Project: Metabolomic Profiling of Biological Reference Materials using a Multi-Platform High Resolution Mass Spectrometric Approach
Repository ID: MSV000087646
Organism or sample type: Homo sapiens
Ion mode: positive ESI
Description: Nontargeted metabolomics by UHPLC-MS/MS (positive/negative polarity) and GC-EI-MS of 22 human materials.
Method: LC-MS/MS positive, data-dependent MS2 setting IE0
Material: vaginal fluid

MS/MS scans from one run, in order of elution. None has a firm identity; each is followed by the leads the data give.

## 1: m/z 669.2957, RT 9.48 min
strong (>30%): 120.0807 [C8H10N+] 243.1084 669.2972 [C31H41N8O9+ precursor]
medium (5-30%): 147.0766 [C5H11N2O3+] 172.0720 [C6H10N3O3+] 177.1023 [C10H13N2O+] 205.0970 [C11H13N2O2+] 215.1136 [C8H15N4O3+] 217.0974 [C12H13N2O2+] 262.1188 [C13H16N3O3+] 300.1309 [C11H18N5O5+] 307.1451 318.1402 [C11H20N5O6+] 319.1387 [C14H23O8+] 343.1982 345.1549 362.1821 390.1774 [C18H24N5O5+] 419.2032 421.1917 438.2133 447.1988 [C20H27N6O6+] 465.2095 [C20H29N6O7+] 495.2335 566.2706 [C28H36N7O6+] 576.2560 [C29H34N7O6+ (loss of C2H7NO3)] 594.2648 651.2880 [C31H39N8O8+ (loss of H2O)]
ID: C31H41N8O9+; most likely C31H40N8O9 as [M+H]+. No structure assigned. Likely class: Polypeptides. (p = 0.89)

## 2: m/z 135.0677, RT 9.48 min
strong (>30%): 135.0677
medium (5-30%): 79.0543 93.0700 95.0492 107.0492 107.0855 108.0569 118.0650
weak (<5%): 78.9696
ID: Losses from the precursor: HCN to 108.0569. Fragments with one fitting formula: 118.0650 C8H8N+, 107.0492 C7H7O+, 95.0492 C6H7O+, 93.0700 C7H9+, 79.0543 C6H7+.

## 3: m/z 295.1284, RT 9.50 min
strong (>30%): 116.0705 [C5H10NO2+] 120.0806 [C8H10N+] 166.0863 [C9H12NO2+] 192.0211 209.0475 [C13H7NO2+•] 249.0784
medium (5-30%): 58.0654 [C3H8N+] 70.0652 [C4H8N+] 84.0807 [C5H10N+] 86.0964 [C5H12N+] 98.0601 [C5H8NO+] 123.0530 128.0705 [C6H10NO2+] 136.0757 [C8H10NO+] 164.0264 177.1022 [C10H13N2O+] 194.0371 220.0167 238.0266 251.0949
weak (<5%): 102.0549 [C4H8NO2+] 110.0596 [C6H8NO+] 130.0498 166.0056 238.1065 277.1184 [C14H17N2O4+ (loss of H2O)] 287.7584
ID: C14H19N2O5+; most likely C14H18N2O5 as [M+H]+. No structure assigned. Likely class: Carboxylic acids and derivatives. (p = 0.73)
